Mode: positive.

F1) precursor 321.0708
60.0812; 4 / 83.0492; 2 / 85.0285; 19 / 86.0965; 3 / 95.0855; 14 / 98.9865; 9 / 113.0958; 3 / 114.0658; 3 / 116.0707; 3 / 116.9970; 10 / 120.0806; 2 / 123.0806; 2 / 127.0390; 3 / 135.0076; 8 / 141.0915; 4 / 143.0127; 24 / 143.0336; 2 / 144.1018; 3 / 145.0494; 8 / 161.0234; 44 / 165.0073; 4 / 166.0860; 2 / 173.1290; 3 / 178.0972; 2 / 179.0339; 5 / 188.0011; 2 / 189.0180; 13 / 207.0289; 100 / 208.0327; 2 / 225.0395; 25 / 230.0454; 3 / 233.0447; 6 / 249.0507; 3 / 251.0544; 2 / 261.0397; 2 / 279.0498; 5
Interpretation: Candidate ion formulas, none certain: C10H19NaO8P+ (score 0.38, explains 73%); C14H13N2O7+ (score 0.25, explains 88%). Small ions: 145.0494 C6H9O4+, 95.0855 C7H11+, 85.0285 C4H5O2+. RT 33 s.

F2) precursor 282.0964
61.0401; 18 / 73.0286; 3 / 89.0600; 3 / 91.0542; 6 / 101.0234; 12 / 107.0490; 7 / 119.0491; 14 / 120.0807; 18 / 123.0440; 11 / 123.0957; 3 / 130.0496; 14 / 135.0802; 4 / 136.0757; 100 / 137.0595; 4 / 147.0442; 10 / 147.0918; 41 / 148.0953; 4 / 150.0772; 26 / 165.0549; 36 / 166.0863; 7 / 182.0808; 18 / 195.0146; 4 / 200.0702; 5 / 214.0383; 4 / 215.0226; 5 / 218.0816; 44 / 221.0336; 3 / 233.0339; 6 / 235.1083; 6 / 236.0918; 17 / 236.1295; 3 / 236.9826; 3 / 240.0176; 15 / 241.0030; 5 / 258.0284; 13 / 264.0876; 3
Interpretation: [M+H]+ of C13H15NO6, probably O=C(O)CCC(=O)NC(Cc1ccc(O)cc1)C(=O)O. (p = 0.70). RT 74 s.
Peaks:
  91.0542: C7H7+ benzyl/tropylium
  101.0234: C4H5O3+ (*C(=O)CCC(=O)O)
  107.0490: C7H7O+ hydroxybenzyl
  119.0491: C8H7O+
  120.0807: C8H10N+ phenylalanine immonium
  123.0440: C7H7O2+
  130.0496: C5H8NO3+
  136.0757: C8H10NO+ tyrosine immonium
  147.0442: C9H7O2+
  165.0549: C9H9O3+ (*C(Cc1ccc(O)cc1)C(=O)O)
  166.0863: C9H12NO2+
  182.0808: C9H12NO3+ (*NC(Cc1ccc(O)cc1)C(=O)O)
  200.0702: C12H10NO2+ loss of CH6O4
  218.0816: C12H12NO3+ loss of CH2O2 + H2O
  236.0918: C12H14NO4+ loss of CH2O2
Candidates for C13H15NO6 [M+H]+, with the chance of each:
  0.70 O=C(O)CCC(=O)NC(Cc1ccc(O)cc1)C(=O)O
  0.30 other

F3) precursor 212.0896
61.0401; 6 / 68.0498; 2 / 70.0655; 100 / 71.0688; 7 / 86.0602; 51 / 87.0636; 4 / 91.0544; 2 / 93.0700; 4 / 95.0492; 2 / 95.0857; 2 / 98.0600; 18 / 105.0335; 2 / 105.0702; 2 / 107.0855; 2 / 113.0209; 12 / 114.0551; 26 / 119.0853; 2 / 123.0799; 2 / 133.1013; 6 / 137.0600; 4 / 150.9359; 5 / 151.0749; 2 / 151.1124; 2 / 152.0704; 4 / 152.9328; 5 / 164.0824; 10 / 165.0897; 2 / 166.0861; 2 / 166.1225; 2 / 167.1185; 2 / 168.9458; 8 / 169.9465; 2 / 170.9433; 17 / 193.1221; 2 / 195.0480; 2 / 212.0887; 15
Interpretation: Small ions: 114.0551 C5H8NO2+, 98.0600 C5H8NO+, 86.0602 C4H8NO+, 70.0655 C4H8N+. RT 82 s.

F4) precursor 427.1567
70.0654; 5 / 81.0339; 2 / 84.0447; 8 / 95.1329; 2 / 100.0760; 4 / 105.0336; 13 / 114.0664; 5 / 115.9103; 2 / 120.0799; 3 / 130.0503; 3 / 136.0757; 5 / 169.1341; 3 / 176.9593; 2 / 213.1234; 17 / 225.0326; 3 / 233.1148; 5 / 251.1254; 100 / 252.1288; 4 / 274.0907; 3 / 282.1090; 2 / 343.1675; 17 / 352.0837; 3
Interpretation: Mass differences fit C6H8O6 to 251.1254. Small ions: 84.0447 C4H6NO+. RT 83 s.

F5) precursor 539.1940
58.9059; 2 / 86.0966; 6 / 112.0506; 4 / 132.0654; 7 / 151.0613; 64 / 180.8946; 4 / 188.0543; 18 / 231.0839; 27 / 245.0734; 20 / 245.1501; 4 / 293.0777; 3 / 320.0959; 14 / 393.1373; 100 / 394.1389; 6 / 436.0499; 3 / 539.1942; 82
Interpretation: Mass differences fit C6H10O4 to 393.1373. Small ions: 151.0613 C6H7N4O+, 132.0654 C5H10NO3+, 86.0966 C5H12N+. RT 25 s.

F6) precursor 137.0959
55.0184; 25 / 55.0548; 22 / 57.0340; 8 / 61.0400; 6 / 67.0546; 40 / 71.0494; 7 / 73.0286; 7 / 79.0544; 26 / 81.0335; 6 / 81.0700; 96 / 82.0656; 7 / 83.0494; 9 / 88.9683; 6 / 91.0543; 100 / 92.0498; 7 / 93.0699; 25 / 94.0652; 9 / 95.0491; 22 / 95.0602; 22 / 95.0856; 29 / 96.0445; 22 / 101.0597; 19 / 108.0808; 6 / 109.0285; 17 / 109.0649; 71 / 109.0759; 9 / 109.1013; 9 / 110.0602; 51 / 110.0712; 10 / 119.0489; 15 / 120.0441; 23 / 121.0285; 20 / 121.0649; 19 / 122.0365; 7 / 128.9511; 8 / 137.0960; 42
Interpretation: Ion formula C9H13O+; adduct and structure open. A better scan would help confirm this. (p = 0.98). RT 74 s.
Peaks:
  55.0184: C3H3O+ loss of C6H10
  55.0548: C4H7+ loss of C5H6O
  57.0340: C3H5O+ loss of C6H8
  67.0546: C5H7+ loss of C4H6O
  71.0494: C4H7O+ loss of C5H6
  79.0544: C6H7+ loss of C3H6O
  81.0335: C5H5O+ loss of C4H8
  81.0700: C6H9+ loss of C3H4O
  83.0494: C5H7O+ loss of C4H6
  91.0543: C7H7+ loss of C2H6O
  93.0699: C7H9+ loss of C2H4O
  95.0491: C6H7O+ loss of C3H6
  95.0856: C7H11+ loss of C2H2O
  109.0649: C7H9O+ loss of C2H4
  109.1013: C8H13+ loss of CO
  121.0649: C8H9O+ loss of CH4
  137.0960: precursor

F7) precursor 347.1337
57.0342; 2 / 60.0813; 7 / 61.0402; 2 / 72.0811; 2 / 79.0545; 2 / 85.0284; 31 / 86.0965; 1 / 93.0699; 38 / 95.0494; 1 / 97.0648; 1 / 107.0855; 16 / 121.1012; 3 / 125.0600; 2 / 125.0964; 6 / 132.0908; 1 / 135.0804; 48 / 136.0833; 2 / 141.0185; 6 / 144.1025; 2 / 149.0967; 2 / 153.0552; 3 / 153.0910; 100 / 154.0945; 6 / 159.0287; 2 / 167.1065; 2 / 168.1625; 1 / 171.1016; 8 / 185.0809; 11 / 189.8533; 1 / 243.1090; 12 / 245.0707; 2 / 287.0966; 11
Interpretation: C15H23O9+; most likely C15H22O9 as [M+H]+. No structure assigned. (p = 0.74). RT 106 s.
Peaks:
  85.0284: C4H5O2+
  93.0699: C7H9+
  107.0855: C8H11+
  125.0964: C8H13O+
  135.0804: C9H11O+
  141.0185: C6H5O4+
  153.0910: C9H13O2+
  171.1016: C9H15O3+
  185.0809: C9H13O4+

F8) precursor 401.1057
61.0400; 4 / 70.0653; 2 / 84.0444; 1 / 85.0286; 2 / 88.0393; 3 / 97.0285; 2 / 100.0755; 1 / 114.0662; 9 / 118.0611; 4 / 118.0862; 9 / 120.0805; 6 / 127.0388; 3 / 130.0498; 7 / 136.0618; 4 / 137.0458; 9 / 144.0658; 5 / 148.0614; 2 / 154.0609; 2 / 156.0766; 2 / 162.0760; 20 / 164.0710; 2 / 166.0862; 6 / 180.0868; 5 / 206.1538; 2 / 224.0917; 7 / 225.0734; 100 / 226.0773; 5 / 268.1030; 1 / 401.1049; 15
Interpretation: C15H22NaO11+; most likely C15H22O11 as [M+Na]+. No structure assigned. Another ion of the same compound would help confirm this. (p = 0.87). RT 27 s.
Peaks:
  225.0734: C9H14NaO5+
  401.1049: precursor

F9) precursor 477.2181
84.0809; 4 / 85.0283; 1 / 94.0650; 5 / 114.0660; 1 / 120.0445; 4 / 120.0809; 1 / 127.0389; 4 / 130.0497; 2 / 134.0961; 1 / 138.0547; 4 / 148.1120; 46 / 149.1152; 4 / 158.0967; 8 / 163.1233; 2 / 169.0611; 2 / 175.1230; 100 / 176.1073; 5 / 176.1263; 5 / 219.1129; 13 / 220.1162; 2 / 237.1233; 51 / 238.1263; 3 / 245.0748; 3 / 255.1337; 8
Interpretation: Candidate ion formulas, none certain: C19H33N4O10+ (score 0.21, explains 94%). Small ions: 158.0967 C11H12N+, 148.1120 C10H14N+, 94.0650 C6H8N+. RT 39 s.

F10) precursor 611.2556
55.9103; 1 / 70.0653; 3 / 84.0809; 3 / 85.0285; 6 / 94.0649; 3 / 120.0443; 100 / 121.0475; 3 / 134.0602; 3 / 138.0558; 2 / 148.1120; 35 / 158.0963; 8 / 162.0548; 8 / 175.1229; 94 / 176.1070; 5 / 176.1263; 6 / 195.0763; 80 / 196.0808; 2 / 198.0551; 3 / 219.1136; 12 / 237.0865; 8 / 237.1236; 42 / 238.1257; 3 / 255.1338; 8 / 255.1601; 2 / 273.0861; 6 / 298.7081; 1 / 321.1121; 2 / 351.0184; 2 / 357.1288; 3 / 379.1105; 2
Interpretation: Small ions: 158.0963 C11H12N+, 148.1120 C10H14N+, 85.0285 C4H5O2+. RT 41 s.

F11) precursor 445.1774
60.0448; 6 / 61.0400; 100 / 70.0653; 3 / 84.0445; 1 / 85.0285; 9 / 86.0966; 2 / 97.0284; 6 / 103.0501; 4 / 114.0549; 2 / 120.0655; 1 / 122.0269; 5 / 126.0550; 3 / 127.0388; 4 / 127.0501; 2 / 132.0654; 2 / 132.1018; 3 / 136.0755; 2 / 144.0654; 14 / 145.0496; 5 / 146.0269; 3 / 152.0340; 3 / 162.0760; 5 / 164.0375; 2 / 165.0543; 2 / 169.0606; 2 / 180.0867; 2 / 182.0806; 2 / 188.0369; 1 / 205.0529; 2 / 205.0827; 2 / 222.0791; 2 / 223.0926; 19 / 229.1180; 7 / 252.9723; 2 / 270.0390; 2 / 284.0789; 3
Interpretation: C14H29N4O12+; most likely C7H14N2O6 as [2M+H]+. No structure assigned. Class: Organooxygen compounds. Another ion of the same compound would help confirm this. (p = 0.86). RT 21 s.
Peaks:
  60.0448: C2H6NO+
  85.0285: C4H5O2+
  97.0284: C5H5O2+
  103.0501: C3H7N2O2+
  127.0388: C6H7O3+
  144.0654: C6H10NO3+
  145.0496: C6H9O4+
  162.0760: C6H12NO4+
  223.0926: C7H15N2O6+
  229.1180: C10H17N2O4+

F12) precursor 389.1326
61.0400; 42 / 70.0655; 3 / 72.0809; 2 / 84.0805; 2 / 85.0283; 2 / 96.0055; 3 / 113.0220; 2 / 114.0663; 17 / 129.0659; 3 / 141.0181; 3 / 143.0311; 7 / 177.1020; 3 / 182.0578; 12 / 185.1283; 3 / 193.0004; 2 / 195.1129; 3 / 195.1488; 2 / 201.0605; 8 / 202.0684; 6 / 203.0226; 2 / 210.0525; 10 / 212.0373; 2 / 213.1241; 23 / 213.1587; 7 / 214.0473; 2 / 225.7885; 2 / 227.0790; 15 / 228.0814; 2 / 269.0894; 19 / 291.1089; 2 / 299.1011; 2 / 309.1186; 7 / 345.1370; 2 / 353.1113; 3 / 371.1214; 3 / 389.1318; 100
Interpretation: Mass differences fit C6H10O5 to 227.0790. Small ions: 141.0181 C6H5O4+, 129.0659 C5H9N2O2+, 114.0663 C4H8N3O+, 70.0655 C4H8N+. RT 47 s.

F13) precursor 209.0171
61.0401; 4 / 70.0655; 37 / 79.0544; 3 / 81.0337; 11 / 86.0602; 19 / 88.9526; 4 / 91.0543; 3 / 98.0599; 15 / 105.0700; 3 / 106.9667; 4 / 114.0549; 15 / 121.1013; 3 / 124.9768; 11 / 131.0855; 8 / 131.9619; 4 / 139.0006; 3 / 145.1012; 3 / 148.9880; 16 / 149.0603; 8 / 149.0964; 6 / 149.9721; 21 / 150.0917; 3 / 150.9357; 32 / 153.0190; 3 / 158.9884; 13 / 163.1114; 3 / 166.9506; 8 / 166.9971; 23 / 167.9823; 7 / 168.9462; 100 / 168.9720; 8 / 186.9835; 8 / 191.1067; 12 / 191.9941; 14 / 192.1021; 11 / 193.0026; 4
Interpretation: No confident match or formula. RT 104 s.

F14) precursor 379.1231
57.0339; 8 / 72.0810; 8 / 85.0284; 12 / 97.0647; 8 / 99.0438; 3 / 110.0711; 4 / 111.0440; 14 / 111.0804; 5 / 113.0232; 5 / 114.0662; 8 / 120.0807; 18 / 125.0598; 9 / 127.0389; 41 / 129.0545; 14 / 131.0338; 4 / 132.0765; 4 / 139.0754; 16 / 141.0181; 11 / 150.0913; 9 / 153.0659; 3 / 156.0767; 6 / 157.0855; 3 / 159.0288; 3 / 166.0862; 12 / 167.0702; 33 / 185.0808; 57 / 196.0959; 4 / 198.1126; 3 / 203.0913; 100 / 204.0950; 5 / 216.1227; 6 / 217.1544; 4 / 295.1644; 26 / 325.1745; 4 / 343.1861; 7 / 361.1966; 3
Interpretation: Mass differences fit C6H8O6 to 203.0913. Small ions: 156.0767 C6H10N3O2+, 150.0913 C9H12NO+, 141.0181 C6H5O4+, 139.0754 C8H11O2+, 129.0545 C6H9O3+, 127.0389 C6H7O3+, 125.0598 C7H9O2+, 120.0807 C8H10N+, 114.0662 C4H8N3O+, 111.0804 C7H11O+, 111.0440 C6H7O2+, 97.0647 C6H9O+, 85.0284 C4H5O2+, 72.0810 C4H10N+, 57.0339 C3H5O+. RT 27 s.

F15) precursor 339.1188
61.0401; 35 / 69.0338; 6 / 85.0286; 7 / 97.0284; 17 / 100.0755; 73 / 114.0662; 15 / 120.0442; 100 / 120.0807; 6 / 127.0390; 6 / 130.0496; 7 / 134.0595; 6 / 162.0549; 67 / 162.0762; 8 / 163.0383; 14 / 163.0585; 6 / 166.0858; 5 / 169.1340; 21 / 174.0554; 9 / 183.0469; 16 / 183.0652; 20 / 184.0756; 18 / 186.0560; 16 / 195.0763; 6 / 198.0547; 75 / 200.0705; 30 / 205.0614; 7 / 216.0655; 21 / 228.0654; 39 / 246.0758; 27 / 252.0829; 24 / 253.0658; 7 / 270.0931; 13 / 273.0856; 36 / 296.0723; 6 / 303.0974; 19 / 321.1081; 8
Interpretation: Tentative composition C15H19N2O7+. (p = 0.67). RT 46 s.
Peaks:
  69.0338: C4H5O+
  85.0286: C4H5O2+
  97.0284: C5H5O2+
  100.0755: C5H10NO+
  120.0442: C7H6NO+
  120.0807: C8H10N+
  127.0390: C6H7O3+
  130.0496: C5H8NO3+
  134.0595: C8H8NO+
  162.0549: C9H8NO2+
  162.0762: C6H12NO4+
  163.0383: C9H7O3+
  166.0858: C9H12NO2+
  174.0554: C10H8NO2+
  183.0652: C9H11O4+
  184.0756: C12H10NO+
  195.0763: C9H11N2O3+
  198.0547: C12H8NO2+
  200.0705: C12H10NO2+
  205.0614: C10H9N2O3+
  216.0655: C12H10NO3+
  228.0654: C13H10NO3+
  246.0758: C13H12NO4+ loss of C2H7NO3
  303.0974: C15H15N2O5+ loss of 2 H2O
  321.1081: C15H17N2O6+ loss of H2O

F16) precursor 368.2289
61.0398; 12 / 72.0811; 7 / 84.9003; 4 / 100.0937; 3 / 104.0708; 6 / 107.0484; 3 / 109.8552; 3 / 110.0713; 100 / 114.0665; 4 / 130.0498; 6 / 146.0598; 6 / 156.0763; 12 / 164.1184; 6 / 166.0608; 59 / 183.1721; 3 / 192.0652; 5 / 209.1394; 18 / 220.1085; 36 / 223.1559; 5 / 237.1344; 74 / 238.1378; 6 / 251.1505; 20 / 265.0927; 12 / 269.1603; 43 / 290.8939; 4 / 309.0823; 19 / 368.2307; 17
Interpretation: Tentatively CC(C)CC(NC(=O)C(Cc1cnc[nH]1)NC(=O)C(N)C(C)C)C(=O)O or a related isomer (C17H29N5O4, [M+H]+). Class: Polypeptides. (p = 0.51). RT 87 s.
Peaks:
  72.0811: C4H10N+
  104.0708: C4H10NO2+
  110.0713: C5H8N3+
  114.0665: C4H8N3O+
  130.0498: C5H8NO3+
  146.0598: C9H8NO+
  156.0763: C6H10N3O2+
  164.1184: C9H14N3+
  166.0608: C7H8N3O2+
  192.0652: C10H10NO3+
  209.1394: C10H17N4O+
  220.1085: C11H14N3O2+
  223.1559: C11H19N4O+
  237.1344: C11H17N4O2+
  251.1505: C12H19N4O2+
  269.1603: C12H21N4O3+ loss of C5H9NO
  368.2307: precursor

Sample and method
Organism or sample type: Homo sapiens
Mass spectrometer: Q Exactive
Material: urine
Method: C18 RP-UHPLC, positive mode, Q Exactive
Project: IIN - Seed Urine Data
